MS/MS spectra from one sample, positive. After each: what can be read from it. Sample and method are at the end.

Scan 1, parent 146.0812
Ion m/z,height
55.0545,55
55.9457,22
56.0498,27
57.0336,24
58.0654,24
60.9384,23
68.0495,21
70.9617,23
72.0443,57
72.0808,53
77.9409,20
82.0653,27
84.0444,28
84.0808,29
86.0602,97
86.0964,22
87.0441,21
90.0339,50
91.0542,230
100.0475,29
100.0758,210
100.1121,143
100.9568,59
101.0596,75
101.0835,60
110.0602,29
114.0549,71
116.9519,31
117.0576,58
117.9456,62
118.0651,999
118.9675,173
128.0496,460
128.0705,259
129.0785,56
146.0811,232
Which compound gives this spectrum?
Ion formula probably C6H12NO3+. Eluted at 0.1 min.

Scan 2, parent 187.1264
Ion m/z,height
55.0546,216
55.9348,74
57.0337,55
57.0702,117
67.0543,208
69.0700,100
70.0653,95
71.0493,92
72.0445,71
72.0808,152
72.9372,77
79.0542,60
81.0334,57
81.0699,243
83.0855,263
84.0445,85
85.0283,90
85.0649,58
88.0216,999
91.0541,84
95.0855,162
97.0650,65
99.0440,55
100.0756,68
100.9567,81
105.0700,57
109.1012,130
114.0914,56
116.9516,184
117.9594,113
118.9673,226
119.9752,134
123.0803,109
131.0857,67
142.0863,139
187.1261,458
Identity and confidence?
[M+H]+ of C9H18N2S, probably 3-cyclohexyl-1,1-dimethylthiourea, CN(C)C(=S)NC1CCCCC1. This scan alone may not settle the call. Eluted at 0.1 min.
Candidates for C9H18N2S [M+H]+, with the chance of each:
0.73 3-cyclohexyl-1,1-dimethylthiourea, CN(C)C(=S)NC1CCCCC1
0.27 other
Peak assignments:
187.1261 = C9H19N2S+ (precursor)
109.1012 = C8H13+ loss of CH6N2S
95.0855 = C7H11+ loss of C2H8N2S
91.0541 = C7H7+ loss of C2H12N2S
88.0216 = C3H6NS+ loss of C6H13N
83.0855 = C6H11+ (piece *C1CCCCC1)
81.0699 = C6H9+
79.0542 = C6H7+
72.0808 = C4H10N+
70.0653 = C4H8N+
69.0700 = C5H9+
67.0543 = C5H7+
57.0702 = C4H9+
55.0546 = C4H7+

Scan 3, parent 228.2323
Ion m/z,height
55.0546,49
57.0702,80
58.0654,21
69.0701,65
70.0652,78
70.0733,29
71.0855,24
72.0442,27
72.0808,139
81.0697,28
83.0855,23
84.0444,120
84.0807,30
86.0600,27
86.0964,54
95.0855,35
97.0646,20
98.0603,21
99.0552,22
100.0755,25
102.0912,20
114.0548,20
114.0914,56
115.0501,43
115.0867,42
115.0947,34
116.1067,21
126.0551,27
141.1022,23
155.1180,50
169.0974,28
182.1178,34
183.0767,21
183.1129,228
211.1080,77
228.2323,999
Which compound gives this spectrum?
Ion formula probably C14H30NO+. Eluted at 0.1 min.
Peak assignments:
228.2323 = C14H30NO+ (precursor)
116.1067 = C6H14NO+
114.0914 = C6H12NO+
102.0912 = C5H12NO+
100.0755 = C5H10NO+
97.0646 = C6H9O+
95.0855 = C7H11+
86.0964 = C5H12N+
86.0600 = C4H8NO+
84.0807 = C5H10N+
83.0855 = C6H11+
81.0697 = C6H9+
72.0808 = C4H10N+
72.0442 = C3H6NO+
71.0855 = C5H11+
70.0652 = C4H8N+
69.0701 = C5H9+
58.0654 = C3H8N+
57.0702 = C4H9+
55.0546 = C4H7+

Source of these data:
Instrument: Q Exactive
Sample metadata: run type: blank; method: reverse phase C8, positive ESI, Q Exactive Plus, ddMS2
Data set: Mice GIMap Large-Intestine Positive
